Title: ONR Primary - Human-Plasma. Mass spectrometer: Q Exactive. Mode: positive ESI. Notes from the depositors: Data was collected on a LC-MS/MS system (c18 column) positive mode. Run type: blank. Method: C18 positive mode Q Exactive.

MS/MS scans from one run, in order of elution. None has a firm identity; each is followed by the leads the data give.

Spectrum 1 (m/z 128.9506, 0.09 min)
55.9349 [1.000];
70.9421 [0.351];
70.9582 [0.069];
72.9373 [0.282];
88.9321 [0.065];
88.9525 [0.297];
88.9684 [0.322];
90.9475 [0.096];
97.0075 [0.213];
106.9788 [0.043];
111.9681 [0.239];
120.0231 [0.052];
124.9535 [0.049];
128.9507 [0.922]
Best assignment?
Likely inorganic or metal-containing ion. Confidence 0.80.

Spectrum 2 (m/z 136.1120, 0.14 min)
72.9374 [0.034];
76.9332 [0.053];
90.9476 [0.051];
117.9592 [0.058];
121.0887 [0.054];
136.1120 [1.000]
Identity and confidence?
Composition C9H14N+; not identified further.

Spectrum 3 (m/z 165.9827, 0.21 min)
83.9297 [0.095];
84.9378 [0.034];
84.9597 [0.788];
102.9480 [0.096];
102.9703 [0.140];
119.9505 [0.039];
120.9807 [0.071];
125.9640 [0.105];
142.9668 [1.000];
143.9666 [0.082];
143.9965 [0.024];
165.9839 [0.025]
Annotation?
Likely inorganic or metal-containing ion. Confidence 0.80.

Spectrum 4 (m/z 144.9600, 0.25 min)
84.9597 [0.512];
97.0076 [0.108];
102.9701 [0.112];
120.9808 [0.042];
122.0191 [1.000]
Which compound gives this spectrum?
Likely inorganic or metal-containing ion. Confidence 0.80.

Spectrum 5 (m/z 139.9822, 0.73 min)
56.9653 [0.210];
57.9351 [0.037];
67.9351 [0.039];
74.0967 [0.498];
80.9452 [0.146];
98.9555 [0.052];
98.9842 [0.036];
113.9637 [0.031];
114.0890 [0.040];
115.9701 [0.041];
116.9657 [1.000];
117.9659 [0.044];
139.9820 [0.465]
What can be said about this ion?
Likely inorganic or metal-containing ion. Confidence 0.80.

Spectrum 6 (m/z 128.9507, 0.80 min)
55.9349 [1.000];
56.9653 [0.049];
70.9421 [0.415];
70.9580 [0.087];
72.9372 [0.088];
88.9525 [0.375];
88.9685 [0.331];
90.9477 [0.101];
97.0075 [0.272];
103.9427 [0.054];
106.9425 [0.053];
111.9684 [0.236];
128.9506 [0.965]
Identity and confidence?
Likely inorganic or metal-containing ion. Confidence 0.80.

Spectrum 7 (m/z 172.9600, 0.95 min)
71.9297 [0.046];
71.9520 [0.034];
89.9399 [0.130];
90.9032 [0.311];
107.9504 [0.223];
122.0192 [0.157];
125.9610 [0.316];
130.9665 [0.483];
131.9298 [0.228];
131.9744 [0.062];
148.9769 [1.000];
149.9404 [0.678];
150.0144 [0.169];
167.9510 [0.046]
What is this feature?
Likely inorganic or metal-containing ion. Confidence 0.80.

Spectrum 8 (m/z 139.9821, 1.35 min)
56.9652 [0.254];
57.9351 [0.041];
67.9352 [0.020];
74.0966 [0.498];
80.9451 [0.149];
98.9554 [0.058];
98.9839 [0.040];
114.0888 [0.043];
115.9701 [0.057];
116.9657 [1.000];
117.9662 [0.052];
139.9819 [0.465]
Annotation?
Likely inorganic or metal-containing ion. Confidence 0.80.

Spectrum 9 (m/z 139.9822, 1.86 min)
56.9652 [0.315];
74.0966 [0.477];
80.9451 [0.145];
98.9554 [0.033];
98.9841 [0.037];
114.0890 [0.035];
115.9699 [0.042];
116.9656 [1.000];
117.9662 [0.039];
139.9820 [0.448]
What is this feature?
Likely inorganic or metal-containing ion. Confidence 0.80.

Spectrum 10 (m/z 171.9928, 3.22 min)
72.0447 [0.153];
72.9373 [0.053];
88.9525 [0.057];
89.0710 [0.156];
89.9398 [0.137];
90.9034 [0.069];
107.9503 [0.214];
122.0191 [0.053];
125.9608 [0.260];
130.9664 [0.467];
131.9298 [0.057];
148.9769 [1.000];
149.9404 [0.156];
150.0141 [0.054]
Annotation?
Likely inorganic or metal-containing ion. Confidence 0.80.

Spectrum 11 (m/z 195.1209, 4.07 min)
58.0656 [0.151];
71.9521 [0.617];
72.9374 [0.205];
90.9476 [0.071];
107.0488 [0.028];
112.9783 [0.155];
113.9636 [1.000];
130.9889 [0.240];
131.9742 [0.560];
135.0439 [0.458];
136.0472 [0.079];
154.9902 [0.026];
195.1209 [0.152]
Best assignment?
Best ion formula, uncertain: C11H16NO2+. What was isolated is the M+1 isotope of that ion.

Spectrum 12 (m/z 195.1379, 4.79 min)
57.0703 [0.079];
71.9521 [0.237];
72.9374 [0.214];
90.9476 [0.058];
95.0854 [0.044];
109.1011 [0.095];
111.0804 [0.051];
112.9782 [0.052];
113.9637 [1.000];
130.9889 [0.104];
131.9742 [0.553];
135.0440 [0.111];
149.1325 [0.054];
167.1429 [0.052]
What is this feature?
C12H19O2+; most likely C12H18O2 as [M+H]+. No structure assigned. Much of the strong signal is not assigned to this ion.

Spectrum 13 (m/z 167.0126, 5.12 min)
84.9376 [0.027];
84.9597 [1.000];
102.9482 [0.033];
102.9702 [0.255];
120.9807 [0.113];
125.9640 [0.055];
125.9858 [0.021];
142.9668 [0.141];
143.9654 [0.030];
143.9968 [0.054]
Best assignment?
Likely inorganic or metal-containing ion. Confidence 0.80.

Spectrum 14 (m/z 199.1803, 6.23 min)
74.0966 [1.000] "C4H12N+ (loss of C7H11NO)";
75.9450 [0.059];
76.9279 [0.130];
80.9474 [0.052];
83.0856 [0.063] "C6H11+ (loss of C5H12N2O)";
91.0543 [0.096] "C7H7+ (loss of C4H16N2O)";
100.0755 [0.290] "C5H10NO+ (loss of C6H13N)";
115.9643 [0.074];
116.9609 [0.060];
117.9596 [0.409];
134.9717 [0.071];
135.9708 [0.100];
153.9750 [0.180];
199.1797 [0.246] "C11H23N2O+ precursor"
Best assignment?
C11H23N2O+; most likely C11H22N2O as [M+H]+. No structure assigned. Confidence 0.74.
Chance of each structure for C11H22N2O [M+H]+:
- 3-cyclohexyl-1,1-diethylurea, CCN(CC)C(=O)NC1CCCCC1: 0.49
- something else: 0.51

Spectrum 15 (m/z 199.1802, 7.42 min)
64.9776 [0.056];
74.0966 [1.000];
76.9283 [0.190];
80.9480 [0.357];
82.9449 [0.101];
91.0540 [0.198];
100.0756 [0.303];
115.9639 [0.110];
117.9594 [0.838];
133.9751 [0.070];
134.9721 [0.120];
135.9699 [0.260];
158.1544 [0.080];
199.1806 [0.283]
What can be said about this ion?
Composition C11H23N2O+; not identified further. This scan alone may not settle the call. Much of the strong signal is not assigned to this ion.

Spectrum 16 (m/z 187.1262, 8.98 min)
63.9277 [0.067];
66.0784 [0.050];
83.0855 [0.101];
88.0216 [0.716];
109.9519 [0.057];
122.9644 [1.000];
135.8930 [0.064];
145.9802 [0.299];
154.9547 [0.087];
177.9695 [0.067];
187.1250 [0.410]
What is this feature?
Best ion formula, uncertain: C9H19N2S+. This scan alone may not settle the call.

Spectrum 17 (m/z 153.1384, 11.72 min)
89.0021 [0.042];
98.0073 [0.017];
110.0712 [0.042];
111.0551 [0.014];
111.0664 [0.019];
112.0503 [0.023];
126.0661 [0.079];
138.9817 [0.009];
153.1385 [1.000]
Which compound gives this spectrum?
Best ion formula, uncertain: C9H17N2+. This scan alone may not settle the call.

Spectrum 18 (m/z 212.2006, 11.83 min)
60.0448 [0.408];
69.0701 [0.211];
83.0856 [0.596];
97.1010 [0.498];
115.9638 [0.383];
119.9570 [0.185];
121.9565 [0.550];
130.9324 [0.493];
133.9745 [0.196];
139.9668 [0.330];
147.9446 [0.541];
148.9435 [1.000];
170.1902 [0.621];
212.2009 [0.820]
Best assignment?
Best ion formula, uncertain: C13H26NO+. Much of the strong signal is not assigned to this ion.

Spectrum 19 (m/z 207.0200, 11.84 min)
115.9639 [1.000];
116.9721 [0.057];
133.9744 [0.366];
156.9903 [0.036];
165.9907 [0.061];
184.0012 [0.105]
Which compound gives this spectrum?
Likely inorganic or metal-containing ion. This scan alone may not settle the call. Confidence 0.78.

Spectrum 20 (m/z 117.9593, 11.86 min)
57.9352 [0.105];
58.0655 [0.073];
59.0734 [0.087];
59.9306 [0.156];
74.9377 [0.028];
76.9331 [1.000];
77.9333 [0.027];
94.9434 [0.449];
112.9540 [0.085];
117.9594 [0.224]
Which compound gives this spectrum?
Likely inorganic or metal-containing ion. Confidence 0.80.

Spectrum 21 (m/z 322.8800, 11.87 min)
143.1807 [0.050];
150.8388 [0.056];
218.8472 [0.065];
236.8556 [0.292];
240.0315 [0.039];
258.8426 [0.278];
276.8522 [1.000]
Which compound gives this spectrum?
Likely inorganic or metal-containing ion. Confidence 0.80.

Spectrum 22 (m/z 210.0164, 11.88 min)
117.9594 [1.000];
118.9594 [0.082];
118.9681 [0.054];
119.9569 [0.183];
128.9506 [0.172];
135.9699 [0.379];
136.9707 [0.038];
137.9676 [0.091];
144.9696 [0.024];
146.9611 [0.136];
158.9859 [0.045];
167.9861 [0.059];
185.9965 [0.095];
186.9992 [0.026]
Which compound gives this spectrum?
Likely inorganic or metal-containing ion. Confidence 0.80.

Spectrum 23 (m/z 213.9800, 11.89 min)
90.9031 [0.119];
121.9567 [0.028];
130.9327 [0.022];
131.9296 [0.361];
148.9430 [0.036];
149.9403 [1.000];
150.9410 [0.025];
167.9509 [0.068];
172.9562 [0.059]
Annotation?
Likely inorganic or metal-containing ion. Confidence 0.80.

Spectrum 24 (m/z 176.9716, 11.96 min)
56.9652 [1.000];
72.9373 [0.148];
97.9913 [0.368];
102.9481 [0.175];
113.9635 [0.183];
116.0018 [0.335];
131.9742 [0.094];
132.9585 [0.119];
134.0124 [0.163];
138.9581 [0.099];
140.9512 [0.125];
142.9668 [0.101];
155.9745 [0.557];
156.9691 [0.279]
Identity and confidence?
Likely inorganic or metal-containing ion. Confidence 0.80.

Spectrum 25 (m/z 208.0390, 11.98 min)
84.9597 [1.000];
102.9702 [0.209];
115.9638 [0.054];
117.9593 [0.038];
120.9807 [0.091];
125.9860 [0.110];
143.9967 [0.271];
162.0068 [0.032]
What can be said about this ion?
Likely calcium adduct ion: CaC7H10N3O2+. Confidence 0.80.

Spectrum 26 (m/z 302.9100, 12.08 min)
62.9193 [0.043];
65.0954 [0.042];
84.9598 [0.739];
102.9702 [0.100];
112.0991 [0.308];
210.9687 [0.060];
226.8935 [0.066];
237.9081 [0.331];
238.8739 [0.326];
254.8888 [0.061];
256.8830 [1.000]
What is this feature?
Likely inorganic or metal-containing ion. Confidence 0.80.
